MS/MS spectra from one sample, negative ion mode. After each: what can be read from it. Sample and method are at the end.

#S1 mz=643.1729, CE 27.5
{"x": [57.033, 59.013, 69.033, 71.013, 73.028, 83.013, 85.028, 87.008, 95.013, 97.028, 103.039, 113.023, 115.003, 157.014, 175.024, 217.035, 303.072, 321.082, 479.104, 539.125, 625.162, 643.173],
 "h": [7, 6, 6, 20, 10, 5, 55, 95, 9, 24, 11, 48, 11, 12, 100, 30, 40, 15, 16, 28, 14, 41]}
Not annotated.

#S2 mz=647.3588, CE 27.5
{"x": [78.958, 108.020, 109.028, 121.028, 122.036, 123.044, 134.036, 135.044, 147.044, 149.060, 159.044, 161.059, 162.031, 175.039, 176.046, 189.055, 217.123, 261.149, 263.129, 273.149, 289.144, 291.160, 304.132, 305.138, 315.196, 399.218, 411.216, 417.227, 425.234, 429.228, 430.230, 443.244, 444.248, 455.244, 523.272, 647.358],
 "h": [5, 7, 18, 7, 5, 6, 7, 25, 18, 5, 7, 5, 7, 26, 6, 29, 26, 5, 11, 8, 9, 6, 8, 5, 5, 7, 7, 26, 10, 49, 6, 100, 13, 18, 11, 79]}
Low-mass fragments fit 122.036 C5H4N3O-, 108.020 C4H2N3O-.

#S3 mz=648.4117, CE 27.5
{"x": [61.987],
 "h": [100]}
Tentative composition C36H58NO9-.

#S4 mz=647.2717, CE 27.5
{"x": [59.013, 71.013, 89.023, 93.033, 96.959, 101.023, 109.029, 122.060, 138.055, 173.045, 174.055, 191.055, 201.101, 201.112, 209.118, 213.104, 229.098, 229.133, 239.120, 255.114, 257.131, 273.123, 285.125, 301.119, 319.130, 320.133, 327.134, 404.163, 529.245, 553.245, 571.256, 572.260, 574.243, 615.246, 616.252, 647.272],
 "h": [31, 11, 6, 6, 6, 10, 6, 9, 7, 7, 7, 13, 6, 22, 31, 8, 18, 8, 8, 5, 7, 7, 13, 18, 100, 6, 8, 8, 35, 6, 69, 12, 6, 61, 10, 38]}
Precursor loses CH4O to 615.246. Ranked ion formulas (unconfirmed): C34H39N4O9-, score 0.10.

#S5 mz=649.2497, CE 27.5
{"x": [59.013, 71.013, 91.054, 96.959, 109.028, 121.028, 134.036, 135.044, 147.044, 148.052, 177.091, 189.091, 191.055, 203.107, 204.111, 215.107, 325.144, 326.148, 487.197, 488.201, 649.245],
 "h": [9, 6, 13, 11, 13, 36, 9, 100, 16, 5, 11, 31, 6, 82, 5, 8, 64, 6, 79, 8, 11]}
Precursor loses C6H10O5 to 487.197, C12H20O10 to 325.144.

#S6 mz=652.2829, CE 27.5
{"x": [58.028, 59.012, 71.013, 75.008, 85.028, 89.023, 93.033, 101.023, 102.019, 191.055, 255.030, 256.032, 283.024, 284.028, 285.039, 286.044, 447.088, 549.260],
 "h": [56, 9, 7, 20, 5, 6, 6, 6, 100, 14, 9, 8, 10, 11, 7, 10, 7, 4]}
No confident match or formula.

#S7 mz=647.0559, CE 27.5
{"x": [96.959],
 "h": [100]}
Likely inorganic or metal-containing ion.

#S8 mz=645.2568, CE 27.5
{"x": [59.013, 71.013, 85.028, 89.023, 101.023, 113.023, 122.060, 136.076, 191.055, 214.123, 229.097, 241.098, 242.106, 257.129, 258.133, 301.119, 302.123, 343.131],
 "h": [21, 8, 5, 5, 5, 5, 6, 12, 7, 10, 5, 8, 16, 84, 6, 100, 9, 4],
 "annotation": ["", "", "", "", "", "", "", "C6H8N4-•", "", "C14H16NO-", "", "C14H13N2O2-", "C14H14N2O2-•", "C15H17N2O2-", "", "C16H17N2O4-", "", "C18H19N2O5-"]}
Likely formula C34H38N4O9 ([M-H]-, ion C34H37N4O9-).

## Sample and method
Species named by the depositors: Morus alba
Acquired on: Q Exactive
Title: Reference metabolome of Morus alba, several tissues, redundant spectra removed
